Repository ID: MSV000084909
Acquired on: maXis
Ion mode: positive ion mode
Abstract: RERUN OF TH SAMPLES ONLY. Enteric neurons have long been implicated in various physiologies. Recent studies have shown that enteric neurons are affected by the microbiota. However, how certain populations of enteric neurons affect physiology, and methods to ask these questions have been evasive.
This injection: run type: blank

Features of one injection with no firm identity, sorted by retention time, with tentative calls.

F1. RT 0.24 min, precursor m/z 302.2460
284.1259	83
257.1128	86
256.1263	97
244.1700	62
243.1681	999	C12H23N2O3+
199.1439	116	C10H19N2O2+
196.0694	73
138.0901	81	C8H12NO+
130.0852	66	C6H12NO2+
116.0689	99	C5H10NO2+
112.0717	65
110.0685	94
84.0779	211
74.0573	68
Assignment: Best ion formula, uncertain: C15H32N3O3+. This scan alone may not settle the call. Confidence 0.75.

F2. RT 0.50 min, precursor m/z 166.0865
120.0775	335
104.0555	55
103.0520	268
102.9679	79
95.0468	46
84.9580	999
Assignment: Best ion formula, uncertain: C9H12NO2+. This scan alone may not settle the call. Some main peaks are unassigned, so the spectrum may be mixed.

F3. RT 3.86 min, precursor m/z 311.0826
311.0796	212	C12H15N4O4S+ (precursor)
245.1014	127	C12H13N4O2+
230.0775	45
218.0213	96	C6H8N3O4S+
173.0562	80	C6H9N2O4+
157.0775	51
156.0747	999	C6H10N3O2+
156.0092	398
155.0663	64
154.0595	80	C6H8N3O2+
141.0506	26
127.0480	30
108.0423	309
92.0477	197	C6H6N+
Assignment: [M+H]+ of C12H14N4O4S, probably Sulfadimethoxine, COc1cc(NS(=O)(=O)c2ccc(N)cc2)nc(OC)n1. Confidence 0.79.
Possible structures for C12H14N4O4S [M+H]+ (probability): Sulfadimethoxine, COc1cc(NS(=O)(=O)c2ccc(N)cc2)nc(OC)n1, p=79%; sulphamoprine, COc1cc(OC)nc(NS(=O)(=O)c2ccc(N)cc2)n1, p=9%; Sulfadoxine, COc1ncnc(NS(=O)(=O)c2ccc(N)cc2)c1OC, p=5%; other, p=7%

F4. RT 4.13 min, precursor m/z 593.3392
593.3322	280	C33H45N4O6+ (precursor)
591.3180	94
470.2603	32
469.2524	219	C28H37O6+
468.2483	195
467.2389	29
466.2318	28
346.1814	43	C23H24NO2+
345.1737	170
344.1715	999
343.1641	900
285.1638	23
271.1396	25
164.0691	23
Assignment: C33H45N4O6+; most likely C33H44N4O6 as [M+H]+. No structure assigned. Class: Tetrapyrroles and derivatives. Confidence 0.73.
Possible structures for C33H44N4O6 [M+H]+ (probability): CCC1=C(C)C(Cc2[nH]c(C=C3N=C(CC4NC(=O)C(C)C4CC)C(C)=C3CCC(=O)O)c(CCC(=O)O)c2C)NC1=O (in silico), p=16%; other, p=84%

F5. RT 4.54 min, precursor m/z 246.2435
246.2408	999	C14H32NO2+ (precursor)
228.2305	268	C14H30NO+
200.9521	49
198.9143	48
132.9604	39
130.9989	53
124.0843	97
106.0839	63	C4H12NO2+
88.0736	150	C4H10NO+
84.9571	76
Assignment: Best ion formula, uncertain: C14H32NO2+. This scan alone may not settle the call. Confidence 0.68.
Possible structures (probability): 2-[decyl(2-hydroxyethyl)amino]ethanol, CCCCCCCCCCN(CCO)CCO as [M+H]+, p=24%; Myristic acid, CCCCCCCCCCCCCC(=O)O as [M+NH4]+, p=10%; other, p=66%

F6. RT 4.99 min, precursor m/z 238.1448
238.1429	107	C13H20NO3+ (precursor)
188.9492	54
179.1253	81
178.1206	999	C11H16NO+
148.0748	58	C9H10NO+
136.1118	123	C9H14N+
131.0012	61
84.9575	111
Assignment: C13H20NO3+; most likely C13H19NO3 as [M+H]+. No structure assigned. Confidence 0.83.

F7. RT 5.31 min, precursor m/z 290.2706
290.2670	385	C16H36NO3+ (precursor)
272.2582	68	C16H34NO2+
243.2483	123
242.2450	999	C15H32NO+
206.8844	66
198.9401	61
188.9143	56
122.0819	55	C4H12NO3+
118.0830	68
88.0739	234	C4H10NO+
84.9586	61
Assignment: C16H36NO3+; most likely C16H35NO3 as [M+H]+. No structure assigned. Class: Organonitrogen compounds. Confidence 0.81.
Possible structures for C16H35NO3 [M+H]+ (probability): N,N-bis(2-hydroxyethyl)dodecan-1-amine oxide, CCCCCCCCCCCC[N+]([O-])(CCO)CCO, p=46%; other, p=54%

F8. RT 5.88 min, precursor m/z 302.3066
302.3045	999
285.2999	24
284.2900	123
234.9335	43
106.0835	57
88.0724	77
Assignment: Best ion formula, uncertain: C18H40NO2+. This scan alone may not settle the call.

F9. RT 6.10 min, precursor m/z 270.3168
270.3136	999	C18H40N+ (precursor)
206.9310	9
188.9180	10
187.2219	43
186.2198	304	C12H28N+
185.2099	7
184.2048	28	C12H26N+
160.9229	9
158.9285	9
114.1258	9
102.1252	25
85.0982	7
84.9595	11
81.0681	7
Assignment: Best ion formula, uncertain: C18H40N+. This scan alone may not settle the call. Confidence 0.83.

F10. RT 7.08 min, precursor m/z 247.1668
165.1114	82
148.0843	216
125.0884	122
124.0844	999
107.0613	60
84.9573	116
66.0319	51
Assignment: Best ion formula, uncertain: C12H19N6+. This scan alone may not settle the call. Some main peaks are unassigned, so the spectrum may be mixed.

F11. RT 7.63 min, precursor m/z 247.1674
221.1483	93	C10H17N6+
165.1093	37
148.0857	160	C8H10N3+
134.9796	47
125.0873	103
124.0847	999	C6H10N3+
116.9680	47
107.0589	50	C6H7N2+
83.0581	79	C4H7N2+
Assignment: Best ion formula, uncertain: C12H19N6+. Confidence 0.74.

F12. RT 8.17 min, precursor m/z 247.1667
185.1273	30
165.1099	66
152.9869	37
149.0075	31
148.0847	204	C8H10N3+
125.0881	51
124.0848	999	C6H10N3+
107.0594	122	C6H7N2+
100.9719	51
93.0075	33
Assignment: Best ion formula, uncertain: C12H19N6+. Confidence 0.74.

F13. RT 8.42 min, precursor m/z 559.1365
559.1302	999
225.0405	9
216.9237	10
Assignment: Reads as siloxane background ion. This scan alone may not settle the call. Confidence 0.93.

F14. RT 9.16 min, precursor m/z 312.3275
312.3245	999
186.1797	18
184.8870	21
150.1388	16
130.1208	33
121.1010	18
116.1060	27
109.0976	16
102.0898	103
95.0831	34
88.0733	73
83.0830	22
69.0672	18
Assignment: C20H42NO+; most likely C20H41NO as [M+H]+. No structure assigned.

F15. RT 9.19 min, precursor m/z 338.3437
338.3393	809	C22H44NO+ (precursor)
149.1305	694	C11H17+
139.1099	522	C9H15O+
135.1149	878	C10H15+
121.0988	639	C9H13+
114.0891	596	C6H12NO+
111.1145	506	C8H15+
111.0782	664	C7H11O+
109.0989	550	C8H13+
107.0839	541	C8H11+
100.0735	600	C5H10NO+
97.0994	999	C7H13+
95.0841	680	C7H11+
83.0838	808	C6H11+
Assignment: C22H44NO+; most likely C22H43NO as [M+H]+. No structure assigned. Class: Fatty Acyls. Confidence 0.97.
